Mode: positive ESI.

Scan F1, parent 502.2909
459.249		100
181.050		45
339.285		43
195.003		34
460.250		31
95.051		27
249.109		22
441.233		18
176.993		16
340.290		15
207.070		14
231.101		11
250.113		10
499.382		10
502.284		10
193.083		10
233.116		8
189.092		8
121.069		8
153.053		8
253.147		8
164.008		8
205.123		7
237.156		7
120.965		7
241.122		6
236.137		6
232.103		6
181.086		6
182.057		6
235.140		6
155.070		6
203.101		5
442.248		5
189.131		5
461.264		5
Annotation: Likely the lipid LPE 18:1 (C23H46NO7P, [M+Na]+). Observed at 6.1 min.
Assigned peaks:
- 153.053 C6H10NaO3+
- 164.008 C2H8NNaO4P+
- 176.993 C3H7NaO5P+
- 181.050 C9H9O4+
- 181.086 C10H13O3+
- 189.092 C12H13O2+
- 195.003 C3H9NaO6P+
- 205.123 C13H17O2+
- 459.249 C21H41NaO7P+ loss of C2H5N
- 461.264 C21H43NaO7P+ loss of C2H3N

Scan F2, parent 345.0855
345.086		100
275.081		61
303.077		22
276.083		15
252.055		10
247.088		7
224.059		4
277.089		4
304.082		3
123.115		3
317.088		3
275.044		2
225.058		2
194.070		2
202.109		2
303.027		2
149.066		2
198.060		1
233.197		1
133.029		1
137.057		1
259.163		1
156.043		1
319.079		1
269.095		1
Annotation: Tentative composition C20H13N2O4+. Observed at 5.6 min.
Assigned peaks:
- 247.088 C16H11N2O+ loss of C4H2O3
- 252.055 C14H8N2O3+•
- 275.081 C17H11N2O2+ loss of C3H2O2
- 303.077 C18H11N2O3+ loss of C2H2O
- 345.086 C20H13N2O4+ precursor

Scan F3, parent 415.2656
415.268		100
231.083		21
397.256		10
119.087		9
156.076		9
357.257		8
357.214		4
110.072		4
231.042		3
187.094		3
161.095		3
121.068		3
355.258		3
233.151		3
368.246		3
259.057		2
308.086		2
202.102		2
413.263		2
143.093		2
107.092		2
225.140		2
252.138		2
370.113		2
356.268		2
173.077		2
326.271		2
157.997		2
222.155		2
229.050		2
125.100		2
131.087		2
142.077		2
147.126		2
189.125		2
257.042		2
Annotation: Neutral losses: H2O to 397.256. Low-mass fragments fit 143.093 C5H11N4O+, 131.087 C10H11+. Observed at 5.3 min.

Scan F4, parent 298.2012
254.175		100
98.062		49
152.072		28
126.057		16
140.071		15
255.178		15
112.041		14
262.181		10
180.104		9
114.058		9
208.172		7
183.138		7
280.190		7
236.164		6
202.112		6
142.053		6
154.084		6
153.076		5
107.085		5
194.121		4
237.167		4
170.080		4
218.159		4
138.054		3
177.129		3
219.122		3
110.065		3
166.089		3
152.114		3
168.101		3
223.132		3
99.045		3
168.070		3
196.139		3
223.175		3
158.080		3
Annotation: Neutral losses: 2 H2O to 262.181. Low-mass fragments fit 152.072 C8H10NO2+. Observed at 5.7 min.

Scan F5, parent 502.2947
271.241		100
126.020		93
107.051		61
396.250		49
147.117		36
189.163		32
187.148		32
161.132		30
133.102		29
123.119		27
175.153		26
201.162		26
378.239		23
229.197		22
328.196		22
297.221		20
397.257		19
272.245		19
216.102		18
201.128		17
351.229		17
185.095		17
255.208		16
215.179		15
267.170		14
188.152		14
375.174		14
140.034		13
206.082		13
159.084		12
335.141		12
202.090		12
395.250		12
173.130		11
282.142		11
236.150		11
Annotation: Low-mass fragments fit 140.034 C6H6NO3+, 133.102 C10H13+, 126.020 C5H4NO3+. Candidate ion formulas, none certain: C24H44N3O6S+, score 0.08. Observed at 6.8 min.

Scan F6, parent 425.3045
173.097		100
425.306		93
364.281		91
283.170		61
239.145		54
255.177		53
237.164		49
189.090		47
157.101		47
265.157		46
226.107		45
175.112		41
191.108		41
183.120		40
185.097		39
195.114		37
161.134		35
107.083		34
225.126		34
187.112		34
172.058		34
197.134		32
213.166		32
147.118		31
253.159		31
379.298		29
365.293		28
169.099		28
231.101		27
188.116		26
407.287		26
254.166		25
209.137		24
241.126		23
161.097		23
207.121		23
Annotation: Tentative composition C28H41O3+. Observed at 6.6 min.
Structure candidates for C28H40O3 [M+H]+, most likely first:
- CC(C=CC(CO)C(C)(C)O)C1CCC2=C3C=CC4=CC(=O)CCC4(C)C3CCC21C, p=18%
- 9alpha,11alpha-dihydroxyergosta-4,6,8(14),22-tetraen-3-one, CC(C)C(C)C=CC(C)C1CCC2=C3C=CC4=CC(=O)CCC4(C)C3(O)C(O)CC21C, p=4%
- something else, p=78%
Assigned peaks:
- 147.118 C11H15+
- 157.101 C12H13+
- 161.097 C11H13O+
- 161.134 C12H17+
- 173.097 C12H13O+
- 175.112 C12H15O+
- 185.097 C13H13O+
- 187.112 C13H15O+
- 191.108 C12H15O2+
- 197.134 C15H17+
- 213.166 C16H21+
- 231.101 C14H15O3+
- 237.164 C18H21+
- 239.145 C17H19O+
- 253.159 C18H21O+
- 254.166 C18H22O+•
- 283.170 C19H23O2+
- 379.298 C27H39O+ loss of CH2O2
- 425.306 C28H41O3+ precursor

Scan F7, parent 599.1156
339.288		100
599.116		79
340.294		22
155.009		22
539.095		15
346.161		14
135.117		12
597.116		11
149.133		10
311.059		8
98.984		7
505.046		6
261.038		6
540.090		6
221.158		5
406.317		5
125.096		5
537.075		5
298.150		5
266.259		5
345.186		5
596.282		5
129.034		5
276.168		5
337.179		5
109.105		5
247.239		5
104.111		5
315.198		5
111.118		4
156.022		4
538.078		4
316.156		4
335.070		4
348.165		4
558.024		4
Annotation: Tentative composition C30H24NaO12+. Some main peaks are unassigned, so the spectrum may be mixed. Observed at 5.9 min.

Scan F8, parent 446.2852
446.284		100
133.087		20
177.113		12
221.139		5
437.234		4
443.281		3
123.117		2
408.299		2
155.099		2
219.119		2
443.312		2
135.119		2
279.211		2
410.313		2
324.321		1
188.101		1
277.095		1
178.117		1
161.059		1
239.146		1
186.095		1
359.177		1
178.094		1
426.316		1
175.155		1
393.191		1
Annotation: Low-mass fragments fit 133.087 C6H13O3+, 123.117 C9H15+. Often a marker: 133.087 (polyethylene glycol unit); isomers are possible. Observed at 6.4 min.

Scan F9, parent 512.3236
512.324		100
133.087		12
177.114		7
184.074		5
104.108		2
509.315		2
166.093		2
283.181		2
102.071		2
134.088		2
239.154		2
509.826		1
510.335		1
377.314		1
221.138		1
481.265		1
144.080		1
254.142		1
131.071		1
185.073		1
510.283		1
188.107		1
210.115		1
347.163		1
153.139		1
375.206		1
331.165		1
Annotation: Low-mass fragments fit 153.139 C9H17N2+, 133.087 C6H13O3+, 104.108 C5H14NO+. Often a marker: 133.087 (polyethylene glycol unit), 104.108 (choline); isomers are possible. Observed at 6.3 min.

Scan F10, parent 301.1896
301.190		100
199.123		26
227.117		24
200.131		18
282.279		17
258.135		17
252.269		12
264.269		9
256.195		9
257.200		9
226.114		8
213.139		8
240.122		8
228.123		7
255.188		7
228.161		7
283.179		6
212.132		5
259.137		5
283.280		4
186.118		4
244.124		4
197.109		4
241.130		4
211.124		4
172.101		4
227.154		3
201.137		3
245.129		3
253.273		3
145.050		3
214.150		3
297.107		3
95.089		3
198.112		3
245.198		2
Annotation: Neutral losses: H2O to 283.179, CO2 to 257.200, C4H8 to 245.129. Observed at 5.7 min.

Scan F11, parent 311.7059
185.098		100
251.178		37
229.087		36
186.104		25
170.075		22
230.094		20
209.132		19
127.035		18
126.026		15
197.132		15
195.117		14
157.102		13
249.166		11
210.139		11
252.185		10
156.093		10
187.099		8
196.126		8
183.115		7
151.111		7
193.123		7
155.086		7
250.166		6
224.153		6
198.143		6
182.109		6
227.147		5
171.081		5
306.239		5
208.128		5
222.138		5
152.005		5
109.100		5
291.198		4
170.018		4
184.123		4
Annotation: No confident match or formula. Observed at 5.5 min.

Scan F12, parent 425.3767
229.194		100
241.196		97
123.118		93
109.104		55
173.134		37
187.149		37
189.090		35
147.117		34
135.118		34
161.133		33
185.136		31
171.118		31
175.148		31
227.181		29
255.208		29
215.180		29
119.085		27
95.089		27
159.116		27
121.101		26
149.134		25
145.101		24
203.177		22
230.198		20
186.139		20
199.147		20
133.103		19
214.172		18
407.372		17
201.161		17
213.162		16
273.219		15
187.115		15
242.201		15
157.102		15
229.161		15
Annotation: Composition C30H49O+; not identified further. Observed at 7.8 min.
Assigned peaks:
- 119.085 C9H11+
- 121.101 C9H13+
- 123.118 C9H15+
- 135.118 C10H15+
- 145.101 C11H13+
- 147.117 C11H15+
- 149.134 C11H17+
- 157.102 C12H13+
- 159.116 C12H15+
- 161.133 C12H17+
- 171.118 C13H15+
- 173.134 C13H17+
- 175.148 C13H19+
- 187.149 C14H19+
- 214.172 C16H22+•
- 215.180 C16H23+
- 227.181 C17H23+
- 241.196 C18H25+

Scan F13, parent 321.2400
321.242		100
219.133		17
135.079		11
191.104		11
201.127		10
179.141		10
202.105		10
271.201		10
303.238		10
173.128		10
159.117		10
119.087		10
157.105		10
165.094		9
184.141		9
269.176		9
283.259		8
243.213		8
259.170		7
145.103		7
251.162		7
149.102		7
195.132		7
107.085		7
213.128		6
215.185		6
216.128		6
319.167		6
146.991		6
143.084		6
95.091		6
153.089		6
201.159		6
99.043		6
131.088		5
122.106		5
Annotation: Composition C20H33O3+; not identified further. A better scan would help confirm this. Observed at 6.8 min.

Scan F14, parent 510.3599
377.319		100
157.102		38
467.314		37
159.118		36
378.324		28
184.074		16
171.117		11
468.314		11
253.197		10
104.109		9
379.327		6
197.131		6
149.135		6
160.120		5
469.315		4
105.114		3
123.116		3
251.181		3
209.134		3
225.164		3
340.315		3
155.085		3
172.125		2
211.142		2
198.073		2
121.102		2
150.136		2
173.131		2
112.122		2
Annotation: Neutral losses: C3H6 to 468.314. Low-mass fragments fit 159.118 C12H15+, 157.102 C12H13+. Observed at 6.8 min.

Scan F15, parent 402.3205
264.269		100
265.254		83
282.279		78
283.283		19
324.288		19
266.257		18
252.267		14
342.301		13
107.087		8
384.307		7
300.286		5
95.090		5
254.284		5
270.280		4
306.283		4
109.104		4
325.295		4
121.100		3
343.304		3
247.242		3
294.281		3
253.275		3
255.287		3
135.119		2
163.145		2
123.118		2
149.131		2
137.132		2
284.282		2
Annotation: Neutral losses: C2H4O2 to 342.301. Candidate ion formulas, none certain: C22H44NO5+, score 0.94. The first would be C22H43NO5 as [M+H]+. If C22H44NO5+: assigned ions: 342.301 C20H40NO3+, 282.279 C18H36NO+, 270.280 C17H36NO+, 265.254 C18H33O+, 264.269 C18H34N+, 254.284 C17H36N+. Observed at 6.6 min.

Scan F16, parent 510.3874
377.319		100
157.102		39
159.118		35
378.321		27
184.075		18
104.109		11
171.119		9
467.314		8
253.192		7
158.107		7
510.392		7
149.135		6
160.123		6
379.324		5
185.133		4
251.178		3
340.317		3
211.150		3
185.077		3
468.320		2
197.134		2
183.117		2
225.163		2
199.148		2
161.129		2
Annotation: Tentative composition C26H57NO6P+. A better scan would help confirm this. Observed at 6.8 min.
Assigned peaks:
- 157.102 C12H13+
- 159.118 C12H15+
- 253.192 C12H30O3P+
- 377.319 C21H46O3P+
- 510.392 C26H57NO6P+ precursor

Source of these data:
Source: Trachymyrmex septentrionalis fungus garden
Mass spectrometer: maXis
Run details: extract: dichloromethane:methanol 2:1; material: ant trash material; method: C18 reversed phase, ESI positive, maXis Q-TOF
Title: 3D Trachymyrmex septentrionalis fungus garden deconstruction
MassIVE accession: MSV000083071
